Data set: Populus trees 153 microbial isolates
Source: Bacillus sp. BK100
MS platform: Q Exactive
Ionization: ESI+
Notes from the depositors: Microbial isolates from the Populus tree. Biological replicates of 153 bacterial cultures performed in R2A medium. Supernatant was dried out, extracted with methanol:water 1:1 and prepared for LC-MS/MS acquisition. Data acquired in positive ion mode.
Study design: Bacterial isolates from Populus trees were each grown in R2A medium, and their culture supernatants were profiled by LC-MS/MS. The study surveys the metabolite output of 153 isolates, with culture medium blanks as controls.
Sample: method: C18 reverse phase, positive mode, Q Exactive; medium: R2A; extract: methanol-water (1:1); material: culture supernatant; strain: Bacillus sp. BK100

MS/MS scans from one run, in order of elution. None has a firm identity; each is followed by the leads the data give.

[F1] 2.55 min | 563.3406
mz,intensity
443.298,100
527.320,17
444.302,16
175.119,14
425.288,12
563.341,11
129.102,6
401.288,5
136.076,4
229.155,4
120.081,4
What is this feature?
Neutral losses: 2 H2O to 527.320. No confident formula. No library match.

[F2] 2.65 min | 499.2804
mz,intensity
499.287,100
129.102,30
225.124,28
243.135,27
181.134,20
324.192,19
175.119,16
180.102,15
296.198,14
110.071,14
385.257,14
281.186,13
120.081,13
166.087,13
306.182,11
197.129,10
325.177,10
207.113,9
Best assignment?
By mass alone: 166.087 C9H12NO2+, 110.071 C5H8N3+. Possible markers: 110.071 (histidine immonium). No confident formula. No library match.

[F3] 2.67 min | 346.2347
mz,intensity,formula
187.144,100,C9H19N2O2+ (loss of C7H13NO3)
215.140,69,C10H19N2O3+ (loss of C6H13NO2)
233.150,68,C10H21N2O4+ (loss of C6H11NO)
142.123,34,C8H16NO+
200.128,29,C10H18NO3+ (loss of C6H14N2O2)
152.107,16,C9H14NO+ (loss of C7H18N2O4)
132.102,15,C6H14NO2+
169.134,14,C9H17N2O+ (loss of C7H15NO4)
243.135,13,C11H19N2O4+ (loss of C5H13NO)
170.081,12,C8H12NO3+ (loss of C8H20N2O2)
197.129,11,C10H17N2O2+ (loss of C6H15NO3)
328.224,11,C16H30N3O4+ (loss of H2O)
199.181,10,C11H23N2O+ (loss of C5H9NO4)
200.184,9,
311.161,9,
120.066,7,
228.124,7,C11H18NO4+ (loss of C5H14N2O)
125.108,7,C7H13N2+
What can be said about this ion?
Tentatively Thr-Leu-Ile, CCC(C)C(NC(=O)C(CC(C)C)NC(=O)C(N)C(C)O)C(=O)O or a related isomer (C16H31N3O5, [M+H]+). Confidence 0.50.

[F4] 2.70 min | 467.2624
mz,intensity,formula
467.262,100,C21H35N6O6+ (precursor)
369.225,59,C16H29N6O4+ (loss of C5H6O2)
175.119,20,C6H15N4O2+
370.228,6,
423.271,6,C20H35N6O4+ (loss of CO2)
422.241,6,C20H32N5O5+ (loss of CH3NO)
265.155,6,C14H21N2O3+
354.214,5,C16H28N5O4+ (loss of C5H7NO2)
450.234,4,C21H32N5O6+ (loss of NH3)
300.167,4,C12H22N5O4+ (loss of C9H13NO2)
271.141,4,C11H19N4O4+ (loss of C10H16N2O2)
293.150,4,C15H21N2O4+ (loss of C6H14N4O2)
129.102,4,
166.087,4,C9H12NO2+
167.118,3,C9H15N2O+
110.071,3,C5H8N3+
189.076,3,C8H13O5+
449.252,3,C21H33N6O5+ (loss of H2O)
Annotation?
Tentative composition C21H35N6O6+. Confidence 0.75.

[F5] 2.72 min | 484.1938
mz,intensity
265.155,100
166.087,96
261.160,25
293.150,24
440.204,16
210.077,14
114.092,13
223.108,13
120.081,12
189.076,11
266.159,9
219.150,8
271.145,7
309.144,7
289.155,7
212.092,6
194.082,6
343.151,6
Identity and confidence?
Neutral losses: CO2 to 440.204. By mass alone: 166.087 C9H12NO2+, 114.092 C6H12NO+. No confident formula. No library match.

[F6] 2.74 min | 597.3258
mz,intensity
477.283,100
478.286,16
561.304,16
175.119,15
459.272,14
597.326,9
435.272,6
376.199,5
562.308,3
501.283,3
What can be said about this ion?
Neutral losses: 2 H2O to 561.304. No confident formula. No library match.

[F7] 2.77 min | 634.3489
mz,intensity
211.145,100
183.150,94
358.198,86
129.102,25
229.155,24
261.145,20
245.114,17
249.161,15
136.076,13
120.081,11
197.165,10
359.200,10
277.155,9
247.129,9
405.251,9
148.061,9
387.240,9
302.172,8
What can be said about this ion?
By mass alone: 148.061 C5H10NO4+, 136.076 C8H10NO+. Tentative formulas, best first: C36H48N3O7+ (score 0.16, explains 97%). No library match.

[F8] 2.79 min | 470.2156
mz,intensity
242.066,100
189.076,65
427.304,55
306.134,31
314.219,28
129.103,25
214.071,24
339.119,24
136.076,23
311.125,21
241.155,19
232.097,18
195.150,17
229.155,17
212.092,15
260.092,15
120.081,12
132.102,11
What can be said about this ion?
By mass alone: 136.076 C8H10NO+, 132.102 C6H14NO2+. Possible markers: 136.076 (tyrosine immonium). No confident formula. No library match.

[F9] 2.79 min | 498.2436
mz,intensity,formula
261.160,100,C15H21N2O2+
162.092,44,C10H12NO+
219.150,41,C13H19N2O+
279.171,35,C15H23N2O3+
289.155,33,C16H21N2O3+
120.081,26,
247.145,24,C14H19N2O2+
166.087,22,C9H12NO2+
453.272,22,
297.160,17,
345.182,17,C19H25N2O4+ (loss of C4H11NO5)
243.135,15,C11H19N2O4+
454.275,14,
189.124,14,C8H17N2O3+
271.145,13,C16H19N2O2+
181.134,13,C10H17N2O+
243.150,12,C15H19N2O+
280.174,12,
What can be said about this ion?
Ion C23H36N3O9+, likely [M+H]+ of C23H35N3O9; structure open. Confidence 0.85.

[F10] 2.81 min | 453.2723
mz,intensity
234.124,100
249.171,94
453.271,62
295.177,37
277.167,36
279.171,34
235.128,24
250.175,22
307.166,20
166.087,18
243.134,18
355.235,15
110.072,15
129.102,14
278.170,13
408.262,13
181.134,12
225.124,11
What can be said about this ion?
By mass alone: 166.087 C9H12NO2+, 110.072 C5H8N3+. Tentative formulas, best first: C22H37N4O6+ (score 0.13, explains 91%). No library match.

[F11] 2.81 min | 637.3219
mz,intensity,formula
409.172,100,C18H25N4O7+
381.177,42,C17H25N4O6+
268.093,24,C11H14N3O5+
410.176,10,
129.102,8,
637.322,6,C29H45N6O10+ (precursor)
382.179,5,
110.071,5,C5H8N3+
229.155,4,C11H21N2O3+
213.124,4,C10H17N2O3+
136.076,4,
120.081,3,
Which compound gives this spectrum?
Ion C29H45N6O10+, likely [M+H]+ of C29H44N6O10; structure open. A better scan would help confirm this. Confidence 0.77.

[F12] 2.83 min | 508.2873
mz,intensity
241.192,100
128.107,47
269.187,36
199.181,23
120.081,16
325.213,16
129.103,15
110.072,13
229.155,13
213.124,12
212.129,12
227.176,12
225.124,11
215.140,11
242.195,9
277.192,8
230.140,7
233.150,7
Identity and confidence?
By mass alone: 128.107 C7H14NO+, 110.072 C5H8N3+. Tentative formulas, best first: C22H42N3O10+ (score 0.17, explains 96%). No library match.

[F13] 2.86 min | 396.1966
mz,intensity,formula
203.122,100,C9H19N2OS+ (loss of C10H11NO3)
155.118,84,C8H15N2O+
136.076,41,C8H10NO+
104.053,17,C4H10NS+
231.117,14,
250.108,14,C13H16NO4+ (loss of C6H14N2S)
297.127,14,C14H21N2O3S+ (loss of C5H9NO)
166.087,13,C9H12NO2+
120.081,10,
232.097,8,C13H14NO3+ (loss of C6H16N2OS)
137.079,8,
204.125,5,
186.113,5,C9H16NO3+
251.111,4,
156.121,4,
278.103,4,
168.102,3,
129.102,3,
Annotation?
[M+H]+ of C19H29N3O4S; probably Val-Met-Phe, CSCCC(NC(=O)C(N)C(C)C)C(=O)NC(Cc1ccccc1)C(=O)O or a near isomer. Likely class: Polypeptides. Confidence 0.70.
Structure candidates for C19H29N3O4S [M+H]+, most likely first: Val-Met-Phe, CSCCC(NC(=O)C(N)C(C)C)C(=O)NC(Cc1ccccc1)C(=O)O: 70%; Met-Val-Phe, CSCCC(N)C(=O)NC(C(=O)NC(Cc1ccccc1)C(=O)O)C(C)C: 4%; not listed: 26%

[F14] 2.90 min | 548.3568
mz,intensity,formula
548.357,100,C27H46N7O5+ (precursor)
401.288,37,C18H37N6O4+ (loss of C9H9NO)
247.129,32,
256.155,20,
189.076,18,C8H13O5+
302.161,16,C15H20N5O2+
305.162,13,C15H21N4O3+
148.061,12,C5H10NO4+
129.102,9,
383.278,8,C18H35N6O3+ (loss of C9H11NO2)
229.155,8,C11H21N2O3+
182.118,7,C10H16NO2+
199.181,6,C11H23N2O+
120.081,6,
227.176,5,C12H23N2O2+
175.120,5,C6H15N4O2+
274.165,5,
110.072,5,C5H8N3+
Best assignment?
Ion C27H46N7O5+, likely [M+H]+ of C27H45N7O5; structure open. Confidence 0.73.

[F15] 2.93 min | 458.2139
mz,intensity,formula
269.150,100,C13H21N2O4+ (loss of C7H11NO5)
313.140,72,C14H21N2O6+ (loss of C6H11NO3)
360.193,48,C19H26N3O4+ (loss of CH6O5)
169.134,33,C9H17N2O+
197.129,29,C10H17N2O2+
263.140,27,C14H19N2O3+ (loss of C6H13NO6)
295.130,27,C14H19N2O5+ (loss of C6H13NO4)
325.177,19,C16H25N2O5+ (loss of C4H7NO4)
212.092,16,C10H14NO4+
251.139,13,C13H19N2O3+
200.056,13,C8H10NO5+
136.076,12,C8H10NO+
166.087,10,C9H12NO2+
229.155,10,C11H21N2O3+
116.071,9,C5H10NO2+
156.066,9,C7H10NO3+
129.102,8,
120.081,8,
What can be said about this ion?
Ion C20H32N3O9+, likely [M+H]+ of C20H31N3O9; structure open. Confidence 0.72.

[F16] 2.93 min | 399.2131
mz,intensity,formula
336.145,100,C17H22NO6+ (loss of C2H9NO)
212.092,97,C10H14NO4+ (loss of C9H17NO3)
229.155,79,C11H21N2O3+ (loss of C8H10O4)
325.177,39,C16H25N2O5+ (loss of C3H6O2)
120.081,35,
353.135,30,
222.040,24,
216.102,20,C13H14NO2+ (loss of C6H17NO5)
262.108,19,
184.097,18,C9H14NO3+
399.214,18,C19H31N2O7+ (precursor)
244.097,17,
240.124,17,C12H18NO4+ (loss of C7H13NO3)
337.148,14,
171.066,13,C8H11O4+
309.145,12,C15H21N2O5+ (loss of C4H10O2)
310.213,12,C18H30O4+•
234.113,11,C13H16NO3+ (loss of C6H15NO4)
Which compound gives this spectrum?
Tentative composition C19H31N2O7+. Confidence 0.52.

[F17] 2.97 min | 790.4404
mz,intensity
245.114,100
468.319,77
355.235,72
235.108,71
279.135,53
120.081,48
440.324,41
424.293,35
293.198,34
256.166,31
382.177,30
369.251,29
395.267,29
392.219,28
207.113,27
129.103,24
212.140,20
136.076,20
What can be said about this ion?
By mass alone: 136.076 C8H10NO+. Possible markers: 136.076 (tyrosine immonium). No confident formula. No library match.

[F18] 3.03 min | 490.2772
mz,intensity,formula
227.176,100,C12H23N2O2+
255.171,70,C13H23N2O3+
116.071,45,C5H10NO2+
229.155,33,C11H21N2O3+
311.197,28,C16H27N2O4+ (loss of C6H13NO5)
213.124,14,C10H17N2O3+
128.107,14,C7H14NO+
114.092,13,C6H12NO+
185.165,10,C10H21N2O+
291.171,10,
213.160,9,C11H21N2O2+
166.087,8,C9H12NO2+
263.176,8,C15H23N2O2+
212.092,7,C10H14NO4+
212.129,7,C11H18NO3+
263.139,7,C14H19N2O3+
198.113,7,C10H16NO3+
228.180,7,
Annotation?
Tentative composition C22H40N3O9+. This spectrum alone may not be enough to confirm it. Confidence 0.53.

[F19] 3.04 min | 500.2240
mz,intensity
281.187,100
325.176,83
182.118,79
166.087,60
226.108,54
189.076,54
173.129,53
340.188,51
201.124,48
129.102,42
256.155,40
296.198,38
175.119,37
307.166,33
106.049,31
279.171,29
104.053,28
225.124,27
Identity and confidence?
By mass alone: 173.129 C8H17N2O2+, 166.087 C9H12NO2+. Tentative formulas, best first: C22H34N3O10+ (score 0.31, explains 87%). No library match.

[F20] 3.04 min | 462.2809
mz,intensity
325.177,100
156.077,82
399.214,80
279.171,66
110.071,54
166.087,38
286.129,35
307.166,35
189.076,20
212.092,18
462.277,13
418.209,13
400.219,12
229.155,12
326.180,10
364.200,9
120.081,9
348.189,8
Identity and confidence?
By mass alone: 166.087 C9H12NO2+, 156.077 C6H10N3O2+, 110.071 C5H8N3+. Possible markers: 110.071 (histidine immonium). No confident formula. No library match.

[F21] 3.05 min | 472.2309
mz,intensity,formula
325.177,100,C16H25N2O5+ (loss of C5H9NO4)
229.155,31,C11H21N2O3+
295.130,28,C14H19N2O5+ (loss of C7H15NO4)
212.092,27,C10H14NO4+
243.135,23,C11H19N2O4+
244.082,20,C10H14NO6+
129.102,15,
242.066,14,C10H12NO6+
158.097,13,C11H12N+
225.124,13,C11H17N2O3+
228.124,13,C11H18NO4+
231.171,11,C11H23N2O3+
298.192,10,C18H24N3O+ (loss of C3H10O8)
326.180,10,
215.140,10,C10H19N2O3+
116.071,9,C5H10NO2+
185.108,9,C12H13N2+
152.071,8,C8H10NO2+
Which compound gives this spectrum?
Ion C21H34N3O9+, likely [M+H]+ of C21H33N3O9; structure open. Confidence 0.86.

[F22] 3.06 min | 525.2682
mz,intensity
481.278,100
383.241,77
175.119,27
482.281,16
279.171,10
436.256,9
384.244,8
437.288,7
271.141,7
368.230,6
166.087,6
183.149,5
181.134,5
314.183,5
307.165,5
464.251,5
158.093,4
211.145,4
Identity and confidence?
Neutral losses: CO2 to 481.278. By mass alone: 166.087 C9H12NO2+. No confident formula. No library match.

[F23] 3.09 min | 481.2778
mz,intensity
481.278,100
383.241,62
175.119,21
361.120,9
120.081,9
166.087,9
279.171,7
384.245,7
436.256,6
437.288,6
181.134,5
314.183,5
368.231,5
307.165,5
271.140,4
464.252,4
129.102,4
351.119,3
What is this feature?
Neutral losses: CO2 to 437.288, CH3NO to 436.256. By mass alone: 166.087 C9H12NO2+. No confident formula. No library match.

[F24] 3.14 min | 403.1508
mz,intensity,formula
210.076,100,C10H12NO4+ (loss of C10H11NO3)
166.087,76,C9H12NO2+
359.161,39,C19H23N2O5+ (loss of CO2)
120.081,7,
211.080,7,
360.164,6,
313.155,5,C18H21N2O3+ (loss of C2H2O4)
167.090,5,
215.119,4,C13H15N2O+ (loss of C7H8O6)
357.146,4,
261.124,3,
Best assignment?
Ion C20H23N2O7+, likely [M+H]+ of C20H22N2O7; structure open. Confidence 0.89.

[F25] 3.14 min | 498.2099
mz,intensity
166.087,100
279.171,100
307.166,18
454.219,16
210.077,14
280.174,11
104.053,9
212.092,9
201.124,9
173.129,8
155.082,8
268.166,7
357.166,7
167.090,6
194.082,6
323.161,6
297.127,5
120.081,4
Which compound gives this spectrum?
Neutral losses: CO2 to 454.219. By mass alone: 173.129 C8H17N2O2+, 166.087 C9H12NO2+, 155.082 C7H11N2O2+. No confident formula. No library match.
